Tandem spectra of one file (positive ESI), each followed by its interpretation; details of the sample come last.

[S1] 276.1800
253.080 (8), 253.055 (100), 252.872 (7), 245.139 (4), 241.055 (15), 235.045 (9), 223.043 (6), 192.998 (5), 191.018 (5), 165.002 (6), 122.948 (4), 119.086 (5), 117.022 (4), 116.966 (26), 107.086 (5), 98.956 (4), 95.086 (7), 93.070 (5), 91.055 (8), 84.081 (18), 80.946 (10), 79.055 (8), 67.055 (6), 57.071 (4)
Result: Best ion formula, uncertain: C13H26NO5+. The call may need more than this one scan. Much of the strong signal is not assigned to this ion. Elutes at 3.9 min.

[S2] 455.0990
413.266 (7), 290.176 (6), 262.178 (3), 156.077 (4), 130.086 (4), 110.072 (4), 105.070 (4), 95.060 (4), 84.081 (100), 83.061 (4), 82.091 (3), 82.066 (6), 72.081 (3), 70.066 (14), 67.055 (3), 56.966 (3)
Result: Fragments with one fitting formula: 84.081 C5H10N+, 82.066 C5H8N+, 70.066 C4H8N+. Elutes at 3.9 min.

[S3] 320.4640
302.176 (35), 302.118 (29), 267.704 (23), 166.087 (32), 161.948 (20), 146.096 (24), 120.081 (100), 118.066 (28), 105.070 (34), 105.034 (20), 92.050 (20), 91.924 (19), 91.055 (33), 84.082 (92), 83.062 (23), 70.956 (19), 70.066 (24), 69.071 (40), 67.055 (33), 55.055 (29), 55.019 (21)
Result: Fragments with one fitting formula: 120.081 C8H10N+, 118.066 C8H8N+, 105.070 C8H9+, 92.050 C6H6N+, 91.055 C7H7+, 84.082 C5H10N+, 83.062 C4H7N2+, 70.066 C4H8N+, 69.071 C5H9+, 67.055 C5H7+, 55.055 C4H7+, 55.019 C3H3O+. Elutes at 3.9 min.

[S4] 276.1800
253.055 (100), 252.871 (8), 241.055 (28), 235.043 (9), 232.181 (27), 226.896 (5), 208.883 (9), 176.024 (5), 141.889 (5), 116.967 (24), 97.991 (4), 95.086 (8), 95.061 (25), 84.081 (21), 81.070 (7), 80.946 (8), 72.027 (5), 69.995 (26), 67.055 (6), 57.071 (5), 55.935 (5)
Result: Fragments with one fitting formula: 95.086 C7H11+, 95.061 C5H7N2+, 84.081 C5H10N+, 81.070 C6H9+, 67.055 C5H7+. Elutes at 3.9 min.

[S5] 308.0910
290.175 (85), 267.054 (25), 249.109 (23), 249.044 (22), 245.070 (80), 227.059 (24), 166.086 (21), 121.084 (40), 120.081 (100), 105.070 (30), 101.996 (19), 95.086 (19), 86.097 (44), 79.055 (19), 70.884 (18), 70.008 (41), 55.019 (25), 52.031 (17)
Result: Fragments with one fitting formula: 120.081 C8H10N+, 105.070 C8H9+, 95.086 C7H11+, 86.097 C5H12N+, 79.055 C6H7+, 55.019 C3H3O+. Elutes at 3.9 min.

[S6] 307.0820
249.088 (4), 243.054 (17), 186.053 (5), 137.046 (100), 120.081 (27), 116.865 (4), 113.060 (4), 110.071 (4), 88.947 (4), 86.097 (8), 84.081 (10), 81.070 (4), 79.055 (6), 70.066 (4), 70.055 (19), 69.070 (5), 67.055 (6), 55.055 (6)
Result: Fragments with one fitting formula: 120.081 C8H10N+, 86.097 C5H12N+, 84.081 C5H10N+, 79.055 C6H7+, 67.055 C5H7+, 55.055 C4H7+. Candidate ion formulas, none certain: C16H11N4O3+ (score 0.27, explains 80%). Elutes at 3.9 min.

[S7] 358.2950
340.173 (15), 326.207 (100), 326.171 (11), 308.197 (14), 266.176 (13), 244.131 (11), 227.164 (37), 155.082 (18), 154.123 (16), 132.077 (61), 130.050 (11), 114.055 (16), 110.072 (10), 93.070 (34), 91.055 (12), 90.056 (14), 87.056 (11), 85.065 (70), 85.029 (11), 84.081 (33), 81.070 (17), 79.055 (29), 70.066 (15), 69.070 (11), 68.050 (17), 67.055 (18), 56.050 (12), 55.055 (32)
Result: Best ion formula, uncertain: C20H40NO4+. This scan alone may not settle the call. Confidence 0.82. Elutes at 3.9 min.
Assigned peaks: 227.164 C13H23O3+ (C7H17NO lost); 154.123 C9H16NO+; 130.050 C5H8NO3+; 114.055 C5H8NO2+; 93.070 C7H9+; 91.055 C7H7+; 90.056 C3H8NO2+; 85.065 C5H9O+; 85.029 C4H5O2+; 84.081 C5H10N+; 81.070 C6H9+; 79.055 C6H7+; 70.066 C4H8N+; 69.070 C5H9+; 68.050 C4H6N+; 67.055 C5H7+; 56.050 C3H6N+; 55.055 C4H7+

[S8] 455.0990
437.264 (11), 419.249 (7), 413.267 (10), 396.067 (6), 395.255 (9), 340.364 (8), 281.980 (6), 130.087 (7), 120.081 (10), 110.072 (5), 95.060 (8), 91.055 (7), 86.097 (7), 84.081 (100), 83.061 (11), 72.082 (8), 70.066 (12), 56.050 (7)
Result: Fragments with one fitting formula: 120.081 C8H10N+, 95.060 C5H7N2+, 91.055 C7H7+, 86.097 C5H12N+, 84.081 C5H10N+, 83.061 C4H7N2+, 72.082 C4H10N+, 70.066 C4H8N+, 56.050 C3H6N+. Elutes at 3.9 min.

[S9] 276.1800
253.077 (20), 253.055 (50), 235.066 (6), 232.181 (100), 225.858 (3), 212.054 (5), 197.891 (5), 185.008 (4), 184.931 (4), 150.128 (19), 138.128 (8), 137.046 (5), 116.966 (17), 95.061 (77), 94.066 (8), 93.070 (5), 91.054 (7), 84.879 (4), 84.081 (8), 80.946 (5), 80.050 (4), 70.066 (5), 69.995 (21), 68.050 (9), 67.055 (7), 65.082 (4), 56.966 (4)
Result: Fragments with one fitting formula: 150.128 C10H16N+, 138.128 C9H16N+, 95.061 C5H7N2+, 94.066 C6H8N+, 93.070 C7H9+, 91.054 C7H7+, 84.081 C5H10N+, 68.050 C4H6N+, 67.055 C5H7+. Elutes at 3.9 min.

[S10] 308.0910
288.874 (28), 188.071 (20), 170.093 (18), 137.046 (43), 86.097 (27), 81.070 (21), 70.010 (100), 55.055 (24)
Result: Fragments with one fitting formula: 86.097 C5H12N+, 81.070 C6H9+, 55.055 C4H7+. Elutes at 3.9 min.

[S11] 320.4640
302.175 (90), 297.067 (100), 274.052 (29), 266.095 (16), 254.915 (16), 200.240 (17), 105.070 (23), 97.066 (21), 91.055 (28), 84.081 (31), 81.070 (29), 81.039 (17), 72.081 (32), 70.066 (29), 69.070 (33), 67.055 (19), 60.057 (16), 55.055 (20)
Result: Fragments with one fitting formula: 105.070 C8H9+, 91.055 C7H7+, 84.081 C5H10N+, 81.070 C6H9+, 72.081 C4H10N+, 70.066 C4H8N+, 69.070 C5H9+, 67.055 C5H7+, 55.055 C4H7+. Elutes at 3.9 min.

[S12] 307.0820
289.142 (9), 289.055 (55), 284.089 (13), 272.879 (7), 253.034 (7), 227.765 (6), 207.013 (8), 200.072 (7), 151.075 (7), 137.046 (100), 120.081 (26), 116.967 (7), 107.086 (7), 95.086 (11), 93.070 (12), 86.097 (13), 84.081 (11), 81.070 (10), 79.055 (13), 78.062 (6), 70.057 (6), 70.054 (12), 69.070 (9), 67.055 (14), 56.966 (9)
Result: Fragments with one fitting formula: 107.086 C8H11+, 95.086 C7H11+, 93.070 C7H9+, 86.097 C5H12N+, 84.081 C5H10N+, 81.070 C6H9+, 79.055 C6H7+, 69.070 C5H9+, 67.055 C5H7+. Elutes at 3.9 min.

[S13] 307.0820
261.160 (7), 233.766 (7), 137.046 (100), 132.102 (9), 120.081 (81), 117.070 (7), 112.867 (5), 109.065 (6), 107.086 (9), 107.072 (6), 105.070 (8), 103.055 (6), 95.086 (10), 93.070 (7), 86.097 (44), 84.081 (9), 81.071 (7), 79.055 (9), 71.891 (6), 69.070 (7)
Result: Fragments with one fitting formula: 120.081 C8H10N+, 117.070 C9H9+, 107.086 C8H11+, 105.070 C8H9+, 103.055 C8H7+, 95.086 C7H11+, 86.097 C5H12N+, 84.081 C5H10N+, 81.071 C6H9+, 79.055 C6H7+, 69.070 C5H9+. Elutes at 3.9 min.

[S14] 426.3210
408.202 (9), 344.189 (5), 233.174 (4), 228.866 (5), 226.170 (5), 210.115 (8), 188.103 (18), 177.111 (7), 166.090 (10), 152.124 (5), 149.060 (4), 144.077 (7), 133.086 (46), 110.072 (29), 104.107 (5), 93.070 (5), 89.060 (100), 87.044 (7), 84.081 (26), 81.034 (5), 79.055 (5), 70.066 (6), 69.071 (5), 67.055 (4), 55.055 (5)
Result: Best ion formula, uncertain: C24H44NO5+. Confidence 0.53. Elutes at 3.9 min.
Assigned peaks: 233.174 C12H25O4+ (C12H19NO lost); 149.060 C9H9O2+; 104.107 C5H14NO+; 93.070 C7H9+; 87.044 C4H7O2+; 84.081 C5H10N+; 81.034 C5H5O+; 79.055 C6H7+; 70.066 C4H8N+; 69.071 C5H9+; 67.055 C5H7+; 55.055 C4H7+

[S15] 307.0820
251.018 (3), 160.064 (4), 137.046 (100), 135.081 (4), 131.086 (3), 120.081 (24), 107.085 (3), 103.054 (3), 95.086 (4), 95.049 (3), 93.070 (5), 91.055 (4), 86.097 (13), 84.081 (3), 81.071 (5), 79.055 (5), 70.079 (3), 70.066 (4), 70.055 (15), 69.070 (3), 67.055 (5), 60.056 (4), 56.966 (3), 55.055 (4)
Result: Best ion formula, uncertain: C16H11N4O3+. The call may need more than this one scan. Confidence 0.53. Elutes at 3.9 min.
Assigned peaks: 137.046 C5H5N4O+ (C11H6O2 lost)

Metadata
Source: Papio
Instrument: Q Exactive
Preparation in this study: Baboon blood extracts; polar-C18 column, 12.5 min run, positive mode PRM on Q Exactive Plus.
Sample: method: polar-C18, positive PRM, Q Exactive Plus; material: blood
Project: Massive UTEP BB Pos PRM 04192019
Repository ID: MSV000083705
